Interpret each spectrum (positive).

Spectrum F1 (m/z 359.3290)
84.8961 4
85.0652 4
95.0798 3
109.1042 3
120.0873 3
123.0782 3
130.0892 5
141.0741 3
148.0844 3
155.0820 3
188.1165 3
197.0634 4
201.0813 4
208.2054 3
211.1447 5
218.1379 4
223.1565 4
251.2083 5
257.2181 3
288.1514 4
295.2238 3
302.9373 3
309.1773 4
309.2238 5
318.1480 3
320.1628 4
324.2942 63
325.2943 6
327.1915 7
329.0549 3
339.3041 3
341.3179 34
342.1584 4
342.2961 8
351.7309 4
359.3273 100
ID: Best ion formula, uncertain: C20H43N2O3+. This scan alone may not settle the call. RT = 5.3 min

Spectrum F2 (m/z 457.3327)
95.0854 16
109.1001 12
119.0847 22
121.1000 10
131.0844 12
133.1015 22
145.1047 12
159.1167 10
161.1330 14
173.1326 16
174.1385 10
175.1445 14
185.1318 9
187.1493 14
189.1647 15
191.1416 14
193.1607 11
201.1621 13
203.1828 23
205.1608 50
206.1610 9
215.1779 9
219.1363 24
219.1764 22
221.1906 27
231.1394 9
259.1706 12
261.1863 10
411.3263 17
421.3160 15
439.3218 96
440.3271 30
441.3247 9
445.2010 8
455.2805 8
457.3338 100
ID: Best ion formula, uncertain: C29H45O4+. RT = 5.3 min

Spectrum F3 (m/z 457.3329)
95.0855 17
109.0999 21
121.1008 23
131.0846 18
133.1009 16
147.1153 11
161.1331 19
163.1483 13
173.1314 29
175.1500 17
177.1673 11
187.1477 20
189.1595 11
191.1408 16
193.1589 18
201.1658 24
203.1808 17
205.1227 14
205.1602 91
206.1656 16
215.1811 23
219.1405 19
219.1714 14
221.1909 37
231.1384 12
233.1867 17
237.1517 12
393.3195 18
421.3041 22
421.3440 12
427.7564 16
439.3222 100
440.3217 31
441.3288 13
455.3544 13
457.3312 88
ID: Ion formula C29H45O4+; adduct and structure open. This scan alone may not settle the call. RT = 5.3 min

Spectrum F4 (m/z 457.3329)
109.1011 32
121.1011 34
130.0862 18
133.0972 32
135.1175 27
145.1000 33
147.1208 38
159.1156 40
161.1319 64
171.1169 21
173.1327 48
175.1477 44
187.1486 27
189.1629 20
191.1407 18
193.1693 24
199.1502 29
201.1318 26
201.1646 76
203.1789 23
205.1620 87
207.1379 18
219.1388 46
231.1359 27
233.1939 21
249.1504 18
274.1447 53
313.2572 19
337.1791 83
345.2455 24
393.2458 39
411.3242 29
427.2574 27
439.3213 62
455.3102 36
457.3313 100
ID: Ion formula C29H45O4+; adduct and structure open. RT = 5.3 min

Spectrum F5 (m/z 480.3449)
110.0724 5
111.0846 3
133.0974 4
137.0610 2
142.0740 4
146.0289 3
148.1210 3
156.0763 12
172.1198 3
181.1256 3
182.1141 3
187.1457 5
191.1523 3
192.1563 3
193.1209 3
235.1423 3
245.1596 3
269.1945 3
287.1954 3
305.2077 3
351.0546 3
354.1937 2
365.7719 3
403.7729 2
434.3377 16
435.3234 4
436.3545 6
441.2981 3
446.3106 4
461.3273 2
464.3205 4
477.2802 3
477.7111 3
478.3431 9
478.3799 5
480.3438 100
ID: Losses from the precursor: CO2 to 436.3545, CH3NO to 435.3234, CH2O2 to 434.3377. Fragments with one fitting formula: 156.0763 C6H10N3O2+, 133.0974 C5H13N2O2+. RT = 5.3 min

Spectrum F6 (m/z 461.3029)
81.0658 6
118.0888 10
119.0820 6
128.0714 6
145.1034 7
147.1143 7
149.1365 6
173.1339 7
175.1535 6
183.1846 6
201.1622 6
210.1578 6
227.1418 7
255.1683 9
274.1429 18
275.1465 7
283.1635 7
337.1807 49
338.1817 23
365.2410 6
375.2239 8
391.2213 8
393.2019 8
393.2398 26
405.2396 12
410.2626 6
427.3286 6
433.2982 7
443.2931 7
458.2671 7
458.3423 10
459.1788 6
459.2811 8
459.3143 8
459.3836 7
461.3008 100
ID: Losses from the precursor: H2O to 443.2931, C4H8 to 405.2396, C5H8 to 393.2398. Fragments with one fitting formula: 128.0714 C6H10NO2+, 119.0820 C4H11N2O2+. RT = 5.4 min

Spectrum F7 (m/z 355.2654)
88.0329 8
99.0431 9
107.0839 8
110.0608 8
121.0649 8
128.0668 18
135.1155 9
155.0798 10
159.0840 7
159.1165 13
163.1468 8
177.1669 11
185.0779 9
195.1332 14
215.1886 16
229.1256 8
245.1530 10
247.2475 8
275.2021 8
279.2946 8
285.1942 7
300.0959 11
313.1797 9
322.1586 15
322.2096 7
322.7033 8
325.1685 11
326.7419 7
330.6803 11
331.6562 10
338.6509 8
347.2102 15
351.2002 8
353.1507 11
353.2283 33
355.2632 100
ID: Ion formula C24H35O2+; adduct and structure open. This scan alone may not settle the call. Much of the strong signal is not assigned to this ion. RT = 5.4 min

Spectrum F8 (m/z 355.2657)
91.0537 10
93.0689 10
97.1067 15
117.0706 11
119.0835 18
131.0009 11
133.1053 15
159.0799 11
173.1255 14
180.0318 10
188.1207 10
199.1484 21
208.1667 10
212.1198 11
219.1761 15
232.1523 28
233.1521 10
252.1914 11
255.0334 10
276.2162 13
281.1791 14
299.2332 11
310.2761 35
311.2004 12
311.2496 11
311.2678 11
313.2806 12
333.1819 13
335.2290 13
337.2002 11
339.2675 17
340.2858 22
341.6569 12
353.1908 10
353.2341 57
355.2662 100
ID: Fragments with one fitting formula: 117.0706 C9H9+, 91.0537 C7H7+. RT = 5.4 min

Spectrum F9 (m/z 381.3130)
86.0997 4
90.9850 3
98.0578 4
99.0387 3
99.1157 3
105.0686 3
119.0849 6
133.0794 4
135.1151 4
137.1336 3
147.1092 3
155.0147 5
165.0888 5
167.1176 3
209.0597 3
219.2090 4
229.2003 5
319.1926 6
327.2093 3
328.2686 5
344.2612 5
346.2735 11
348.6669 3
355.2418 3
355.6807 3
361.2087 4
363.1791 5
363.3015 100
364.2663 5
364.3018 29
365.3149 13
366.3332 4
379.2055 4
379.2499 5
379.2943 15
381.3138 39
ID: Ion C22H41N2O3+, likely [M+H]+ of C22H40N2O3; structure open. RT = 5.4 min.
Peak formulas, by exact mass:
- m/z 381.3138 C22H41N2O3+ (precursor)
- m/z 363.3015 C22H39N2O2+ loss of H2O
- m/z 346.2735 C22H36NO2+ loss of H2O + NH3
- m/z 119.0849 C9H11+

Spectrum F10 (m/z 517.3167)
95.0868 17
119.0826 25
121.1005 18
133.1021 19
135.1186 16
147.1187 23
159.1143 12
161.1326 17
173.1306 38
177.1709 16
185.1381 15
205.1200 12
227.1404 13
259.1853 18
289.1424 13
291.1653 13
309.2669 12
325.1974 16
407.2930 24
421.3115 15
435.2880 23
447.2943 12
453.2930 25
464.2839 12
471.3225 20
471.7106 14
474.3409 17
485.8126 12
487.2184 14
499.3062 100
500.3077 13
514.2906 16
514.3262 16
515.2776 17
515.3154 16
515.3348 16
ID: Best ion formula, uncertain: C30H45O7+. Much of the strong signal is not assigned to this ion. RT = 5.4 min

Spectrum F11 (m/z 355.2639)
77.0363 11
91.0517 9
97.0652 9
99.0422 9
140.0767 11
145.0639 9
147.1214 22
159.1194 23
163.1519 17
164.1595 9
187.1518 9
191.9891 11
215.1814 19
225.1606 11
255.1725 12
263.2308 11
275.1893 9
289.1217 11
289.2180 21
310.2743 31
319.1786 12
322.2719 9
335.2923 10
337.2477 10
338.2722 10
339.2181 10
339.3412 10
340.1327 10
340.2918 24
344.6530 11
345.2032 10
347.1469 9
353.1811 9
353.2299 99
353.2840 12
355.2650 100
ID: Ion formula C24H35O2+; adduct and structure open. This scan alone may not settle the call. Much of the strong signal is not assigned to this ion. RT = 5.4 min

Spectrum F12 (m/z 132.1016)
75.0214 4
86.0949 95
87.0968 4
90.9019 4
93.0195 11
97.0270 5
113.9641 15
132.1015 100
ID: Best ion formula, uncertain: C6H14NO2+. This scan alone may not settle the call. RT = 5.4 min

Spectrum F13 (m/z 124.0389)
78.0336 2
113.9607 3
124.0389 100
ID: Ion C6H6NO2+, likely [M+H]+ of C6H5NO2; structure open. RT = 5.4 min

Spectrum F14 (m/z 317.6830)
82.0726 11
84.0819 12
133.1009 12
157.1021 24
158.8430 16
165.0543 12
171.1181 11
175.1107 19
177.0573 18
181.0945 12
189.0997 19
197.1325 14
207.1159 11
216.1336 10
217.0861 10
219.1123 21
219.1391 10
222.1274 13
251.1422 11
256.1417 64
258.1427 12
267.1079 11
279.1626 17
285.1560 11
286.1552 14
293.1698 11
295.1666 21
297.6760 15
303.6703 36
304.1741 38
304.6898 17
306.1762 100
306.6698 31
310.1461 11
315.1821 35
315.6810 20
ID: Losses from the precursor: HF to 297.6760. RT = 5.4 min

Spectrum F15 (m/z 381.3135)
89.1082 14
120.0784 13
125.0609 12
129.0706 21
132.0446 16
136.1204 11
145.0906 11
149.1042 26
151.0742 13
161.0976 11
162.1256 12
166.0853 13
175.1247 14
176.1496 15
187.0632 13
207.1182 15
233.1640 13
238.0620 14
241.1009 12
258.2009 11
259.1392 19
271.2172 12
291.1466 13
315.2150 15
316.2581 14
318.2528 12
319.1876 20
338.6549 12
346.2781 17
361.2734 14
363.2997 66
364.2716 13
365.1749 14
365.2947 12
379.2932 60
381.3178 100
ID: Fragments with one fitting formula: 129.0706 C10H9+, 89.1082 C4H13N2+. RT = 5.4 min

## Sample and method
Sample origin: Mus musculus
Mass spectrometer: maXis
Study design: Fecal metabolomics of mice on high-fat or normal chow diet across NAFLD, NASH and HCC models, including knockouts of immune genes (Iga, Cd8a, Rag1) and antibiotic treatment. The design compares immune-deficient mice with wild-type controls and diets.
Health: no IgA
Method: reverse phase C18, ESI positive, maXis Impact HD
Time: 6 months
Extract: ethanol-water (9:1)
Treatment: normal chow diet
Antibiotics: none
Genotype: Iga knockout
Material: feces
Strain: C57Bl/6
Dataset: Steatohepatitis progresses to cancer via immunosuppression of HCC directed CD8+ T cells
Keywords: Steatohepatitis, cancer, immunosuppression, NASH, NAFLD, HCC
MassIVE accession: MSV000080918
